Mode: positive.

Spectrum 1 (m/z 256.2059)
256.206, 100.0 = C18H26N+ (precursor)
254.190, 26.1
250.939, 2.0
232.929, 4.1
227.167, 6.2 = C16H21N+•
226.159, 15.1 = C16H20N+ (C2H6 lost)
214.158, 1.1
213.151, 6.0 = C15H19N+•
212.144, 15.2 = C15H18N+ (C3H8 lost)
204.934, 1.1
198.128, 3.9 = C14H16N+ (C4H10 lost)
184.113, 3.5 = C13H14N+ (C5H12 lost)
172.112, 2.7 = C12H14N+ (C6H12 lost)
163.149, 0.8
146.097, 2.8 = C10H12N+
140.068, 6.0
132.081, 6.9 = C9H10N+
104.049, 4.7 = C7H6N+
84.960, 2.1
69.070, 1.1 = C5H9+
Annotation: Best ion formula, uncertain: C18H26N+. RT 426 s.

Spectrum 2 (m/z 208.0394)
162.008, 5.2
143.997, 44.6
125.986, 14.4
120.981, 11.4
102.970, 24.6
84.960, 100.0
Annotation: Reads as calcium adduct ion (CaC7H10N3O2+). RT 418 s.

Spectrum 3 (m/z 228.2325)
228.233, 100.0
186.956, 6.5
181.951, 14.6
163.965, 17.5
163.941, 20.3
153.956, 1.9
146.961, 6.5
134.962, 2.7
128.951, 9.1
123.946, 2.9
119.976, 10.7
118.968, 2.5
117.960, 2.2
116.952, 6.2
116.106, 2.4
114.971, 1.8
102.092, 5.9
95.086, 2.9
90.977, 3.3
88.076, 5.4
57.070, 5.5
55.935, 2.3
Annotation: Reads as inorganic or metal-containing ion. RT 411 s.

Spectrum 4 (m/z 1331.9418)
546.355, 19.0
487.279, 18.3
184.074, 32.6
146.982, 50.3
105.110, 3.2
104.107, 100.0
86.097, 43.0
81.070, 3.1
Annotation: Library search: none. No confident formula. Fragments with one fitting formula: 104.107 C5H14NO+, 86.097 C5H12N+. RT 417 s.

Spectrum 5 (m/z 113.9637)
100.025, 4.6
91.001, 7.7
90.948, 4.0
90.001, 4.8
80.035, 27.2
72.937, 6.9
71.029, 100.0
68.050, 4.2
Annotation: Reads as iron adduct ion (FeC2H4NO+). A better scan would help confirm this. RT 412 s.

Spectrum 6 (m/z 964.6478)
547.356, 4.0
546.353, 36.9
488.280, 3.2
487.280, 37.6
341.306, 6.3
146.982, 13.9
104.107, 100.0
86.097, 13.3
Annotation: Best ion formula, uncertain: C46H97N2O14P2+. What was isolated is the M+1 isotope of that ion. RT 413 s.

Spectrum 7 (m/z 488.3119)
488.309, 15.1 = C23H48NNaO6P+ (precursor)
446.271, 7.4
445.270, 100.0 = C21H43NaO6P+ (C2H5N lost)
445.212, 5.4
427.260, 4.9 = C21H41NaO5P+ (C2H7NO lost)
277.934, 3.5
226.951, 4.0
195.005, 4.7
176.993, 38.0 = C3H7NaO5P+
145.998, 4.2 = C2H6NNaO3P+
135.003, 4.8
134.033, 4.4
120.966, 4.4
116.993, 3.2
104.992, 60.5
103.867, 3.3
90.977, 6.3
87.998, 3.3
80.948, 3.2
Annotation: A weak lead: LPE O-18:1, C23H48NO6P, [M+Na]+. RT 423 s.

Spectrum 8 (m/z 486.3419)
344.312, 14.3
342.310, 19.4
341.305, 17.2 = C21H41O3+
279.974, 12.1
146.982, 100.0
135.117, 13.1 = C10H15+
121.101, 20.3 = C9H13+
119.086, 22.6 = C9H11+
109.029, 17.5 = C6H5O2+
107.086, 24.2 = C8H11+
105.070, 13.2 = C8H9+
97.028, 16.3 = C5H5O2+
95.086, 57.4 = C7H11+
83.086, 19.3 = C6H11+
81.070, 16.8 = C6H9+
81.034, 17.8 = C5H5O+
71.086, 21.8 = C5H11+
69.071, 10.7 = C5H9+
67.055, 18.6 = C5H7+
57.893, 9.3
57.071, 10.5 = C4H9+
55.055, 12.4 = C4H7+
Annotation: Ion C26H48NO7+, likely [M+NH4]+ of C26H44O7; structure open. A better scan would help confirm this. RT 412 s.

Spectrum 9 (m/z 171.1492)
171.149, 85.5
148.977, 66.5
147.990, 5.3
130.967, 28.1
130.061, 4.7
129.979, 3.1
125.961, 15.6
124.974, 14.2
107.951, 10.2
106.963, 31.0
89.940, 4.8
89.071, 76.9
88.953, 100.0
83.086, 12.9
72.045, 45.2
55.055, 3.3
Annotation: Ion C9H19N2O+, likely [M+H]+ of C9H18N2O; structure open. Much of the strong signal is not assigned to this ion. RT 422 s.

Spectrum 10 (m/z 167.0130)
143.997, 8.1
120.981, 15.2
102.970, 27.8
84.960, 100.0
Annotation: Reads as inorganic or metal-containing ion. RT 411 s.

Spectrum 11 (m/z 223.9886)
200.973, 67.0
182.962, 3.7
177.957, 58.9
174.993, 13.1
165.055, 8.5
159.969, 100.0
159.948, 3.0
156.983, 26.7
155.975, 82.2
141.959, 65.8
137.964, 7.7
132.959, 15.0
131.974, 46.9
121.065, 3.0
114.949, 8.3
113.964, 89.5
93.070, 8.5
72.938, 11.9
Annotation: Reads as inorganic or metal-containing ion. RT 424 s.

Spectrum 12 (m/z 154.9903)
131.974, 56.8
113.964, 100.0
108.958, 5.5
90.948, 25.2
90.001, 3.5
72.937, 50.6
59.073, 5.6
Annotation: Reads as inorganic or metal-containing ion. RT 421 s.

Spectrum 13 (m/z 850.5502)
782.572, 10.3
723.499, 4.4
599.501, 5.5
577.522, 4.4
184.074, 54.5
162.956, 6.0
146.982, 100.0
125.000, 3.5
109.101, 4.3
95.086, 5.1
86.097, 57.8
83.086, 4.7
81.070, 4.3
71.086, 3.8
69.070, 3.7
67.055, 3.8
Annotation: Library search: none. No confident formula. Fragments with one fitting formula: 95.086 C7H11+, 86.097 C5H12N+. RT 423 s.

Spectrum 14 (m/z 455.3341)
455.335, 100.0 = C24H48NaO6+ (precursor)
445.471, 1.9
381.864, 1.9
372.422, 1.8
324.890, 1.9
312.061, 1.8
123.080, 2.1 = C8H11O+
115.037, 33.6 = C3H8NaO3+
107.128, 1.7
104.077, 1.9
74.899, 1.9
Annotation: Best ion formula, uncertain: C24H48NaO6+. RT 422 s.

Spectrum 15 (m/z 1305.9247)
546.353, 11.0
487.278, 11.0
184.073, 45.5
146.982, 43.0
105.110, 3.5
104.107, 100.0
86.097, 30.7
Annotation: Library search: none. No confident formula. Fragments with one fitting formula: 104.107 C5H14NO+, 86.097 C5H12N+. RT 416 s.

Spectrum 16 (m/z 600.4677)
415.256, 17.7 = C18H39O10+
341.305, 100.0
314.275, 7.3
313.273, 10.3 = C19H37O3+
229.949, 6.0
184.073, 22.8 = C9H12O4+•
177.112, 21.0 = C8H17O4+
155.011, 26.4
133.086, 63.5 = C6H13O3+
109.102, 5.5 = C8H13+
104.107, 22.2
98.984, 6.5
95.086, 21.9 = C7H11+
91.054, 5.4 = C7H7+
89.060, 86.9 = C4H9O2+
86.097, 8.0
85.101, 6.8 = C6H13+
83.086, 5.8 = C6H11+
81.070, 18.9 = C6H9+
79.055, 5.4 = C6H7+
71.086, 22.2 = C5H11+
57.070, 22.6 = C4H9+
Annotation: Composition C30H66NO10+; not identified further. RT 420 s.

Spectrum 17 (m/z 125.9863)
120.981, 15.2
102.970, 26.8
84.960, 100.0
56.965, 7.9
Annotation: Reads as calcium adduct ion (CaC3H4NO2+). RT 421 s.

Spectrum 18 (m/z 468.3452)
450.328, 6.6
449.323, 6.6
425.304, 25.2 = C21H46O6P+ (C2H5N lost)
327.325, 13.7 = C21H43O2+
313.329, 13.9
296.323, 9.3
295.318, 40.9
294.315, 10.7 = C20H40N+
283.175, 36.1
177.112, 12.8
173.022, 7.3 = C3H10O6P+
155.011, 18.4 = C3H8O5P+
142.027, 8.5 = C2H9NO4P+
133.086, 42.8
98.984, 28.6 = H4O4P+
89.060, 75.9
85.101, 20.5 = C6H13+
75.044, 58.4 = C3H7O2+
71.086, 24.9 = C5H11+
62.061, 100.0 = C2H8NO+
57.070, 25.6 = C4H9+
57.034, 13.3 = C3H5O+
Annotation: A weak lead: LPE O-18:0, C23H50NO6P, [M+H]+. RT 421 s.

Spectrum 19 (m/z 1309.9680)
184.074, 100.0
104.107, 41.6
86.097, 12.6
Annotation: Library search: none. No confident formula. Fragments with one fitting formula: 104.107 C5H14NO+, 86.097 C5H12N+. RT 417 s.

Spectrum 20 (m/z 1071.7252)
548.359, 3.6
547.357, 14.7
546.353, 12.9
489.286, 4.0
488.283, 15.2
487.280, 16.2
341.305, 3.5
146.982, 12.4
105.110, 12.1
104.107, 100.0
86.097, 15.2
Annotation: Composition C52H108N2NaO14P2+; not identified further. What was isolated is the M+2 isotope of that ion. RT 415 s.

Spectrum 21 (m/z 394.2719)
394.272, 100.0 = C19H41NO5P+ (precursor)
192.060, 6.9
184.074, 39.6 = C5H15NO4P+
152.192, 6.8
102.113, 7.1
95.086, 8.9 = C7H11+
92.986, 6.7
92.896, 6.3
81.070, 8.4 = C6H9+
73.948, 7.5
71.086, 9.1 = C5H11+
57.070, 10.4 = C4H9+
56.988, 5.4
50.039, 5.4
Annotation: [M+H]+ of C19H40NO5P; a weak lead is 2-amino-3-[hexadecyl(hydroxy)phosphoryl]oxypropanoic acid, CCCCCCCCCCCCCCCCP(=O)(O)OCC(N)C(=O)O or something close to it. A better scan would help confirm this. RT 421 s.
Candidates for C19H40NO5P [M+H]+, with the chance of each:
- 2-amino-3-[hexadecyl(hydroxy)phosphoryl]oxypropanoic acid, CCCCCCCCCCCCCCCCP(=O)(O)OCC(N)C(=O)O (0.52)
- other (0.48)

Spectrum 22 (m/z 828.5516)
769.478, 5.9 = C43H71NaO8P+ (C3H9N lost)
646.484, 7.4
645.486, 32.8
184.074, 32.5
146.982, 100.0 = C2H5NaO4P+
119.086, 4.1 = C9H11+
105.070, 4.1 = C8H9+
95.086, 9.8 = C7H11+
93.070, 7.5 = C7H9+
91.054, 7.7 = C7H7+
86.097, 63.5 = C5H12N+
85.101, 3.7
81.070, 6.9 = C6H9+
79.055, 4.5 = C6H7+
71.086, 5.1 = C5H11+
71.073, 5.6
67.055, 4.5 = C5H7+
57.070, 5.4 = C4H9+
Annotation: Ion C46H80NNaO8P+, likely [M+Na]+ of C46H80NO8P; structure open. Likely class: Glycerophospholipids. RT 422 s.
